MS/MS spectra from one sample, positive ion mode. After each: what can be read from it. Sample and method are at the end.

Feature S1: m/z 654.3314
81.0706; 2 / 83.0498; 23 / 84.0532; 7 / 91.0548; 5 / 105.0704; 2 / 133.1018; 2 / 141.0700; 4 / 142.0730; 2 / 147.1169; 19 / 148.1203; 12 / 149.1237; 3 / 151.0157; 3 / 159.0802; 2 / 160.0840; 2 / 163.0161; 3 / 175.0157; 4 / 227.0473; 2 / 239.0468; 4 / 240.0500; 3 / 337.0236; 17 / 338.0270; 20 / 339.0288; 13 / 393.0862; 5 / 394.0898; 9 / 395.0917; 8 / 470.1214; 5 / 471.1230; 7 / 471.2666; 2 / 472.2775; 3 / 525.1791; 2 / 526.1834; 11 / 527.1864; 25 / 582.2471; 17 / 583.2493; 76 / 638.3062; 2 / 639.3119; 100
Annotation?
Ion formula probably C33H54NO8P2+. This scan alone may not settle the call. Observed at 13.6 min.

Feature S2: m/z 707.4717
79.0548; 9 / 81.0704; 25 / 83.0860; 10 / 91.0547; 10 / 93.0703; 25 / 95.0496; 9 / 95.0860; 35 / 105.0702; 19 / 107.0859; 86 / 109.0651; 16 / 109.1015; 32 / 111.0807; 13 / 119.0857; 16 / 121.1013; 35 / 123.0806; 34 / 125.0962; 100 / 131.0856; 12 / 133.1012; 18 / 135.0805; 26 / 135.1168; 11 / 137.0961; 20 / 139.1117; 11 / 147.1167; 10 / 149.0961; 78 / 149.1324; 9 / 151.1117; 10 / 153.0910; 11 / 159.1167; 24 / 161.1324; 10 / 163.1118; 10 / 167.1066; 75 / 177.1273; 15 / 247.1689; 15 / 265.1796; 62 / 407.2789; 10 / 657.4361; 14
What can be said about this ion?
Composition C40H67O10+; not identified further. Observed at 13.6 min.
Ranked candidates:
Nigericin, COC1CC(CC2CCC(C)C(C(C)C(=O)O)O2)OC2(OC(C)(C3CCC(C)(C4OC(C5OC(O)(CO)C(C)CC5C)CC4C)O3)CC2C)C1C as [M+H-H2O]+ (30%)
COC1CC(CC2CCC(C)C(C(C)C(=O)O)O2)OC2(OC(C)(C3CCC(C)(C4OC(C5OC(C=O)C(C)CC5C)CC4C)O3)CC2C)C1C as [M+H]+ (14%)
Abierixin, COC1CC(CC(O)CCC(C)C=C(C)C(=O)O)OC2(OC(C)(C3CCC(C)(C4OC(C5OC(O)(CO)C(C)CC5C)CC4C)O3)CC2C)C1C as [M+H-H2O]+ (5%)
other (51%)

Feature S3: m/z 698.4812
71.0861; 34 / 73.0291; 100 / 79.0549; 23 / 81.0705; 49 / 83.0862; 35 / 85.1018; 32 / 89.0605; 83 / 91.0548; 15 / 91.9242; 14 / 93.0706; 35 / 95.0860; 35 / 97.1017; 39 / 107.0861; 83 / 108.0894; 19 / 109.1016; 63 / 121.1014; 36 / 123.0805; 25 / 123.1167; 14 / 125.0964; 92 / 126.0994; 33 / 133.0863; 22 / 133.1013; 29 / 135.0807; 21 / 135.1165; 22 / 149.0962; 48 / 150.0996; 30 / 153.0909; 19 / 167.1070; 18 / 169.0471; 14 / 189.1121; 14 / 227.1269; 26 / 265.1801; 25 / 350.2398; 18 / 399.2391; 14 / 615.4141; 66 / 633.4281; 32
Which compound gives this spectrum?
Assigned ions: 125.0964 C8H13O+, 107.0861 C8H11+, 73.0291 C3H5O2+. Ion formula probably C38H68NO10+. Observed at 14.3 min.

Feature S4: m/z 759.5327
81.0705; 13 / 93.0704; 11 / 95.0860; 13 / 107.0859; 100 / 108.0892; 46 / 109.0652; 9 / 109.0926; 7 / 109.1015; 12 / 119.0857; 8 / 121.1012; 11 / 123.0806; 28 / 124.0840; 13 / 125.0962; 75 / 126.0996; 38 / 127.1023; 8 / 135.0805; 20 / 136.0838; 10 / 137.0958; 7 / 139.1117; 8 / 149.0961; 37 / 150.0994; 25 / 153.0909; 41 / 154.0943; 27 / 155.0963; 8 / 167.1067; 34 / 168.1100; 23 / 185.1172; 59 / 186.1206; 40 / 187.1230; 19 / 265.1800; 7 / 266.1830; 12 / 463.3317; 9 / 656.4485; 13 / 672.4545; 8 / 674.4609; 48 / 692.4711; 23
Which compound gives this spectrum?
Low-mass fragments fit 149.0961 C10H13O+, 135.0805 C9H11O+, 125.0962 C8H13O+, 123.0806 C8H11O+, 109.1015 C8H13+, 107.0859 C8H11+, 95.0860 C7H11+, 93.0704 C7H9+. Observed at 14.7 min.

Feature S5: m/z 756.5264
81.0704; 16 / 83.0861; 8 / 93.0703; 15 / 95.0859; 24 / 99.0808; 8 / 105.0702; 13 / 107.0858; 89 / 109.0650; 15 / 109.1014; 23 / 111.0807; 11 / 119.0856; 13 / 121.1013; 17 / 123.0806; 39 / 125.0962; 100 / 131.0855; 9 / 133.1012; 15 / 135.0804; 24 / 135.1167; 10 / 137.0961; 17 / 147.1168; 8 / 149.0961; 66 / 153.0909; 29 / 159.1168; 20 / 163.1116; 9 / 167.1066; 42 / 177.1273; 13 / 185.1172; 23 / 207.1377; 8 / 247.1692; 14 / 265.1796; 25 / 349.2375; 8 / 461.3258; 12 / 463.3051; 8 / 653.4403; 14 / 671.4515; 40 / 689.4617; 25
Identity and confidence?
C41H74NO11+; most likely C41H70O11 as [M+NH4]+. No structure assigned. Observed at 14.4 min.
Ranked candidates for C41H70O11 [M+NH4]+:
COC1CC(CC2CCC(C)C(C(C)C(=O)O)O2)OC2(OC(C)(C3CCC(C)(C4OC(C5OC(CO)(OC)C(C)CC5C)CC4C)O3)CC2C)C1C (8%)
COCC1(O)OC(C2CC(C)C(C3(C)CCC(C4(C)CC(C)C5(OC(CC6CCC(C)C(C(C)C(=O)O)O6)CC(OC)C5C)O4)O3)O2)C(C)CC1C (4%)
COC(=O)C(C)C1OC(CC2CC(OC)C(C)C3(O2)OC(C)(C2CCC(C)(C4OC(C5OC(O)(CO)C(C)CC5C)CC4C)O2)CC3C)CCC1C (in silico) (4%)
COC1CC(CC(O)CCC(C)C=C(C)C(=O)O)OC2(OC(C)(C3CCC(C)(C4OC(C5OC(OC)(OC)C(C)CC5C)CC4C)O3)CC2C)C1C (4%)
other (80%)

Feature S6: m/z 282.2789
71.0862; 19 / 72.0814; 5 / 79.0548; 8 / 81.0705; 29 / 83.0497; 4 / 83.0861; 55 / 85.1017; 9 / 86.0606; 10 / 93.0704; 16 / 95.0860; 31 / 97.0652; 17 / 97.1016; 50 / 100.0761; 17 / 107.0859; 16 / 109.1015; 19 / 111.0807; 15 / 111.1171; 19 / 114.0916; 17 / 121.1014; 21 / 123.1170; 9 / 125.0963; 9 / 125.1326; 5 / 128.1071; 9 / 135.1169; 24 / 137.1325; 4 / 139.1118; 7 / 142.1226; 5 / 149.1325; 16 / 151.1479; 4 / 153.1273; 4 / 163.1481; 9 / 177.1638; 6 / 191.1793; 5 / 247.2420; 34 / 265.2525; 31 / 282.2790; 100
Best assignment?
A weak lead: FA 18:1 amide, C18H35NO, [M+H]+. Observed at 14.4 min.

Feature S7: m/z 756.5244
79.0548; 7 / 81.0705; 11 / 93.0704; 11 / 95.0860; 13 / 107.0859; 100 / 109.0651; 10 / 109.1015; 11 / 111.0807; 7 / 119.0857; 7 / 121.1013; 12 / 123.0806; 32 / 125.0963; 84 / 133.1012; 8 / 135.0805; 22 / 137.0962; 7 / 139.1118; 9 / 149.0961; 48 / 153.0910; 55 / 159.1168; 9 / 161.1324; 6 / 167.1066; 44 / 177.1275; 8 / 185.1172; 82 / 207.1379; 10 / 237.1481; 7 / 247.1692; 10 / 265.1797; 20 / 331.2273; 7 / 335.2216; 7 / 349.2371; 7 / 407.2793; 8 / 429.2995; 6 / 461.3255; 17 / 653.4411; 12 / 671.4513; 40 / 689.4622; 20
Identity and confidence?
Main product ions: 185.1172 C10H17O3+, 153.0910 C9H13O2+, 125.0963 C8H13O+, 107.0859 C8H11+. C41H74NO11+; most likely C41H70O11 as [M+NH4]+. No structure assigned. Observed at 14.7 min.
Ranked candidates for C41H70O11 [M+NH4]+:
COC1CC(CC2CCC(C)C(C(C)C(=O)O)O2)OC2(OC(C)(C3CCC(C)(C4OC(C5OC(CO)(OC)C(C)CC5C)CC4C)O3)CC2C)C1C (8%)
COCC1(O)OC(C2CC(C)C(C3(C)CCC(C4(C)CC(C)C5(OC(CC6CCC(C)C(C(C)C(=O)O)O6)CC(OC)C5C)O4)O3)O2)C(C)CC1C (4%)
COC(=O)C(C)C1OC(CC2CC(OC)C(C)C3(O2)OC(C)(C2CCC(C)(C4OC(C5OC(O)(CO)C(C)CC5C)CC4C)O2)CC3C)CCC1C (in silico) (4%)
COC1CC(CC(O)CCC(C)C=C(C)C(=O)O)OC2(OC(C)(C3CCC(C)(C4OC(C5OC(OC)(OC)C(C)CC5C)CC4C)O3)CC2C)C1C (4%)
other (80%)

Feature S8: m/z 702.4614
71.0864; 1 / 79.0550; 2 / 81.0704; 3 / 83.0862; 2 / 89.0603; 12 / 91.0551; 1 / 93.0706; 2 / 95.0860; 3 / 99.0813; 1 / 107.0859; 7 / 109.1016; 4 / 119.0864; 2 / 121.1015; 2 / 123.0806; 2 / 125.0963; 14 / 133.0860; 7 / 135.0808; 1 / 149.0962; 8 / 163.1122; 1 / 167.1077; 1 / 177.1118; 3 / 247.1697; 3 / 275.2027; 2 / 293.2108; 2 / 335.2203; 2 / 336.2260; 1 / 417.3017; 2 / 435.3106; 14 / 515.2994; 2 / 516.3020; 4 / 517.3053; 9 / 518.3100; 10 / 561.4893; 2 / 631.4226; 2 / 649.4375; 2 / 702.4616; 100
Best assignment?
Low-mass fragments fit 149.0962 C10H13O+, 133.0860 C6H13O3+, 125.0963 C8H13O+, 109.1016 C8H13+, 107.0859 C8H11+, 95.0860 C7H11+, 89.0603 C4H9O2+, 81.0704 C6H9+. Commonly read as 133.0860 (polyethylene glycol unit), 89.0603 (polyethylene glycol unit), though other structures fit. Observed at 13.4 min.

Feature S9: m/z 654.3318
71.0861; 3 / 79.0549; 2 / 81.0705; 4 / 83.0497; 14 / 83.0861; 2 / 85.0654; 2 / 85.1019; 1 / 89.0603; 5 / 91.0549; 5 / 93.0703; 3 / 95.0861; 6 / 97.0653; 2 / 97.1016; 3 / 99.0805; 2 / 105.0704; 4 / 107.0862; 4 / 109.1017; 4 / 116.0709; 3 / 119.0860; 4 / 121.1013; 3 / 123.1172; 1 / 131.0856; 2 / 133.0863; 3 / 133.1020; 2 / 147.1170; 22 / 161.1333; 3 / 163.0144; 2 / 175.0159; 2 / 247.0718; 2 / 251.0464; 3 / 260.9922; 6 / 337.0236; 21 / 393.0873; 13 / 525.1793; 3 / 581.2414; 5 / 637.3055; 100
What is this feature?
[M+NH4]+ of C33H50O8P2; best candidate, uncertain: CC(C)(C)c1ccc(OP2(=O)OCC3(CO2)COP(=O)(Oc2ccc(C(C)(C)C)cc2C(C)(C)C)OC3)c(C(C)(C)C)c1. This scan alone may not settle the call. Observed at 14.2 min.
Ranked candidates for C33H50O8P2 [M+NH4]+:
CC(C)(C)c1ccc(OP2(=O)OCC3(CO2)COP(=O)(Oc2ccc(C(C)(C)C)cc2C(C)(C)C)OC3)c(C(C)(C)C)c1 (57%)
other (43%)

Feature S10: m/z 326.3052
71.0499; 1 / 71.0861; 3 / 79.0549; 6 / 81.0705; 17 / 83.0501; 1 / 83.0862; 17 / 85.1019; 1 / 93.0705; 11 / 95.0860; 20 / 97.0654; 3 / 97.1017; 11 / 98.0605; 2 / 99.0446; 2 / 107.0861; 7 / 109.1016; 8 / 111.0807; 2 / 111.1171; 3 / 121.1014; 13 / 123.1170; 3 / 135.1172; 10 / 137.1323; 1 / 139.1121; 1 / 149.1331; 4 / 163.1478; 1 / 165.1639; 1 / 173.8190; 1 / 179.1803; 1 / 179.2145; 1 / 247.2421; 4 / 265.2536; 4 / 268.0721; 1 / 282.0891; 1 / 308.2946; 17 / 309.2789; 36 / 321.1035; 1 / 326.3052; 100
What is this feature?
Peaks explained: 309.2789 C20H37O2+, 308.2946 C20H38NO+, 121.1014 C9H13+, 95.0860 C7H11+, 83.0862 C6H11+, 81.0705 C6H9+. A weak lead: NAE 18:1, C20H39NO2, [M+H]+. Observed at 14.0 min.

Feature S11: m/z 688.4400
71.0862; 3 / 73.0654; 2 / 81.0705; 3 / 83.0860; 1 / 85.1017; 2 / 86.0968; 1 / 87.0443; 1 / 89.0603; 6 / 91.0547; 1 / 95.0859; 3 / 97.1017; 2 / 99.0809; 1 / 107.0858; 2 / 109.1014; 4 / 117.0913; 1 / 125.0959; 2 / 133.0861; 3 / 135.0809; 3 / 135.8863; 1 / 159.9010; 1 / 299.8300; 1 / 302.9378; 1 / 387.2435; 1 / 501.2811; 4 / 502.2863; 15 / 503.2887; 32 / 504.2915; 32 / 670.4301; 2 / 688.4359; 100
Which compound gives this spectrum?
Low-mass fragments fit 135.0809 C9H11O+, 133.0861 C6H13O3+, 125.0959 C8H13O+, 109.1014 C8H13+, 107.0858 C8H11+, 95.0859 C7H11+, 85.1017 C6H13+. Observed at 13.3 min.

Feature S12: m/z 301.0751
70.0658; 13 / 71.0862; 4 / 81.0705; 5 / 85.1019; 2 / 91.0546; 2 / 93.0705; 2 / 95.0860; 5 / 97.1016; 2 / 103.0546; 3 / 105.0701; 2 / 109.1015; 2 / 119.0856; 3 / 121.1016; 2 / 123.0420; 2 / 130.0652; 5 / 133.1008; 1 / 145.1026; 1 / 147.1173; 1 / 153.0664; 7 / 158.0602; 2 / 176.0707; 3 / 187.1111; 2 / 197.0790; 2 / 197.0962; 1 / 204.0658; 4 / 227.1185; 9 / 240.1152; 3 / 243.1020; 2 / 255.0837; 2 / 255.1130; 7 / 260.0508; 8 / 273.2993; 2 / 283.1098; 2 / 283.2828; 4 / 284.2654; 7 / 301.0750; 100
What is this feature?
Low-mass fragments fit 130.0652 C9H8N+, 121.1016 C9H13+, 119.0856 C9H11+, 105.0701 C8H9+, 103.0546 C8H7+, 97.1016 C7H13+, 95.0860 C7H11+, 91.0546 C7H7+. Commonly read as 130.0652 (indole methylene), 91.0546 (benzyl or tropylium), though other structures fit. Observed at 14.2 min.

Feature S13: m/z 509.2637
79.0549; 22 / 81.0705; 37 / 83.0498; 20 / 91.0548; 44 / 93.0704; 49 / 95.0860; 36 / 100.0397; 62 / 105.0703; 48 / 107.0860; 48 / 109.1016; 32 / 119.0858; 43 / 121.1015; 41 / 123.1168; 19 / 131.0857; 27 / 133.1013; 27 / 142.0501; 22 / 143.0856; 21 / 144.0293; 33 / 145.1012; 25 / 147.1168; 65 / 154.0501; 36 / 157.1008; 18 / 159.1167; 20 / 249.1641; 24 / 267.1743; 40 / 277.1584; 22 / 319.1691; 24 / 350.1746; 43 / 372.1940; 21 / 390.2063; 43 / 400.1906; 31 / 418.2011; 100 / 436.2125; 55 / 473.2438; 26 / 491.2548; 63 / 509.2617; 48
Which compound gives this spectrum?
C29H37N2O6+; most likely C29H36N2O6 as [M+H]+. No structure assigned. Observed at 12.6 min.

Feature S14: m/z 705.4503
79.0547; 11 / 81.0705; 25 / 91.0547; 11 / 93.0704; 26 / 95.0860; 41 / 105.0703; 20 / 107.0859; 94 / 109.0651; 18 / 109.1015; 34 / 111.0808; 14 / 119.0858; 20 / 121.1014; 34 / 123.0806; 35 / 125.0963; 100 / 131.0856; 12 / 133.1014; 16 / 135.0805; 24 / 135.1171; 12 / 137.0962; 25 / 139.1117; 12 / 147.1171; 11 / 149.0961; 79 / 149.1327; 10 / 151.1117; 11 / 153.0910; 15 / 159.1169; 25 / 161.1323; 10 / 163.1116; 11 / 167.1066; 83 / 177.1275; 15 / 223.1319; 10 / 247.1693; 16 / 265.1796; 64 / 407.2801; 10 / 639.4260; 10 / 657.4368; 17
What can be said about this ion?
Candidate ion formulas, none certain: C47H61O5+, score 0.36. Low-mass fragments fit 149.0961 C10H13O+, 125.0963 C8H13O+, 123.0806 C8H11O+, 121.1014 C9H13+, 109.1015 C8H13+, 107.0859 C8H11+, 95.0860 C7H11+, 93.0704 C7H9+. Observed at 13.7 min.

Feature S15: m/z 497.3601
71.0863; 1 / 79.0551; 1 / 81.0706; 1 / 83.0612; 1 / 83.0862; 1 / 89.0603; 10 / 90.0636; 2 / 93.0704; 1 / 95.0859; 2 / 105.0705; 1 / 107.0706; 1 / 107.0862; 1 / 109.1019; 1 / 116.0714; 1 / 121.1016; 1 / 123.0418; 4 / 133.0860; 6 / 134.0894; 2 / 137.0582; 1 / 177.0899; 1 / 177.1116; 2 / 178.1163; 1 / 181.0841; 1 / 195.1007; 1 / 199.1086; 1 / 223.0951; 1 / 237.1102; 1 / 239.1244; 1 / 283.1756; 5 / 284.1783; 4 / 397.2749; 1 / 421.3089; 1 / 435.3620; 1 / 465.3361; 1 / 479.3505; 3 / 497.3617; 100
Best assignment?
Fragments: 479.3505 C30H48NaO3+, 137.0582 C6H10NaO2+, 123.0418 C5H8NaO2+, 109.1019 C8H13+, 95.0859 C7H11+, 81.0706 C6H9+. Ion formula probably C30H50NaO4+. Observed at 14.1 min.

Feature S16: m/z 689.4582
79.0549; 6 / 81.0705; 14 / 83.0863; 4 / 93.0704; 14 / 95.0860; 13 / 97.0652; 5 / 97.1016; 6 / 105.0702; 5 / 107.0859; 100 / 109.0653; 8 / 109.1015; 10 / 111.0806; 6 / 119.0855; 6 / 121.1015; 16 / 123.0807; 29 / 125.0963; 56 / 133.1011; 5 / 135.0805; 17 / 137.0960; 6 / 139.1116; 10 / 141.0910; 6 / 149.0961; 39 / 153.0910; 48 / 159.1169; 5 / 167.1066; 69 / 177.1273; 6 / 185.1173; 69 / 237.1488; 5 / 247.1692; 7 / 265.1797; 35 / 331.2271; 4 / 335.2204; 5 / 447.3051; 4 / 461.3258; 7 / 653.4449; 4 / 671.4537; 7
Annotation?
Candidate ion formulas, none certain: C35H65N2O11+, score 0.23. Low-mass fragments fit 149.0961 C10H13O+, 135.0805 C9H11O+, 125.0963 C8H13O+, 123.0807 C8H11O+, 121.1015 C9H13+, 107.0859 C8H11+, 93.0704 C7H9+, 81.0705 C6H9+. Observed at 14.8 min.

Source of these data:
Species: Streptomyces clavuligerus
Run details: genotype: wild type; strain: ATCC 27064
Project: Streptomyces clavuligerus Lab
